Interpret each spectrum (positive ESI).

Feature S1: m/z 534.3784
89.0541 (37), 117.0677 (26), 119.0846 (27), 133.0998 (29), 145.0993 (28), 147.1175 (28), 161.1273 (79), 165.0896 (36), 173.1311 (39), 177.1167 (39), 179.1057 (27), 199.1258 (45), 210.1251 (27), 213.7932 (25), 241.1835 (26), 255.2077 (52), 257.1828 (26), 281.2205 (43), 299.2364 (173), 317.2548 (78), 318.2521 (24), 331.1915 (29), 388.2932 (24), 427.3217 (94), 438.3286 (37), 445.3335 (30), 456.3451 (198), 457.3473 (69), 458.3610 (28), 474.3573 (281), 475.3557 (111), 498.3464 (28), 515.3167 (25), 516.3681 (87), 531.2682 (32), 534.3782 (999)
Ion formula probably C31H52NO6+. Retention 272 s.
Assigned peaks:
  119.0846 = C9H11+
  147.1175 = C11H15+
  165.0896 = C10H13O2+
  173.1311 = C13H17+
  179.1057 = C11H15O2+
  299.2364 = C21H31O+
  331.1915 = C20H27O4+
  427.3217 = C28H43O3+ loss of C3H9NO3
  445.3335 = C31H43NO+•
  456.3451 = C29H46NO3+ loss of C2H6O3
  458.3610 = C29H48NO3+ loss of C2H4O3
  474.3573 = C29H48NO4+ loss of C2H4O2
  516.3681 = C31H50NO5+ loss of H2O
  534.3782 = C31H52NO6+ precursor

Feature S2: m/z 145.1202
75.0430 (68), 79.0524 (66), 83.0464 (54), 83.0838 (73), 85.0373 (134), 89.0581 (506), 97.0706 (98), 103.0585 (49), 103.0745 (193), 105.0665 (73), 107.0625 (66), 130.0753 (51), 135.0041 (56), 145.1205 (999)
Precursor loses C4H8 to 89.0581. By mass alone: 75.0430 C3H7O2+. No formula scored well. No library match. Retention 284 s.

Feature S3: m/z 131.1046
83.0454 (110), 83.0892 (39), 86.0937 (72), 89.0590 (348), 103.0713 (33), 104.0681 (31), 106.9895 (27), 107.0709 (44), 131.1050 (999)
By mass alone: 89.0590 C4H9O2+. No formula scored well. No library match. Retention 254 s.

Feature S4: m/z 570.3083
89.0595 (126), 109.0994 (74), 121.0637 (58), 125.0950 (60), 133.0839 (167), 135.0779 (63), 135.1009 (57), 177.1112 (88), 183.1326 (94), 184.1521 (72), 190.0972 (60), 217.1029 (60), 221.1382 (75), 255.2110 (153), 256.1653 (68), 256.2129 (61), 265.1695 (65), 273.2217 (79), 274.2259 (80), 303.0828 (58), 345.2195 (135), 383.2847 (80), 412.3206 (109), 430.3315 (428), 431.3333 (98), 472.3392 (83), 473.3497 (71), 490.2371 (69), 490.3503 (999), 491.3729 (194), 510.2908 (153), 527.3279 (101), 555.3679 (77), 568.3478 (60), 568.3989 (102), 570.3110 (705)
Ion formula probably C29H48NO8S+. Retention 279 s.
Assigned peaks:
  121.0637 = C8H9O+
  125.0950 = C8H13O+
  135.1009 = C6H15O3+
  217.1029 = C14H17S+
  255.2110 = C19H27+
  273.2217 = C19H29O+
  303.0828 = C20H15OS+
  412.3206 = C27H42NO2+ loss of C2H6O6S
  472.3392 = C29H46NO4+ loss of H2O4S
  490.3503 = C29H48NO5+ loss of SO3
  570.3110 = C29H48NO8S+ precursor

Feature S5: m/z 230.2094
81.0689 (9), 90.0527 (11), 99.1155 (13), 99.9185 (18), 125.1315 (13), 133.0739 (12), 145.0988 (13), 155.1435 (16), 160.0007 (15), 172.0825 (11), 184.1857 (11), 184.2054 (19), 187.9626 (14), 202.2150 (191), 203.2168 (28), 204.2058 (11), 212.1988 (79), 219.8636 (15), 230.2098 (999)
Precursor loses H2O to 212.1988, CO to 202.2150. By mass alone: 125.1315 C9H17+. No formula scored well. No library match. Retention 315 s.

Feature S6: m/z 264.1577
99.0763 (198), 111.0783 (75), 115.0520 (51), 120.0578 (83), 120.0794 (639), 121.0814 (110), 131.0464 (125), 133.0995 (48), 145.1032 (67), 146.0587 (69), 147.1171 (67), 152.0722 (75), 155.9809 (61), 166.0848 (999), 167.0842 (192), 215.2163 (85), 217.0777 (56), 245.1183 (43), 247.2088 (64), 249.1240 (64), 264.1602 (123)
Ion formula C15H22NO3+; adduct and structure open. A better scan would help confirm this. Retention 266 s.

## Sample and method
Organism or sample type: Homo sapiens
Acquired on: maXis
Study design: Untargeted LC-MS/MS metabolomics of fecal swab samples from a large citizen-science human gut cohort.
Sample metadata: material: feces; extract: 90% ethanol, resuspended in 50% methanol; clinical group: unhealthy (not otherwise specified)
Data set: AmericanGut3K dataset
Repository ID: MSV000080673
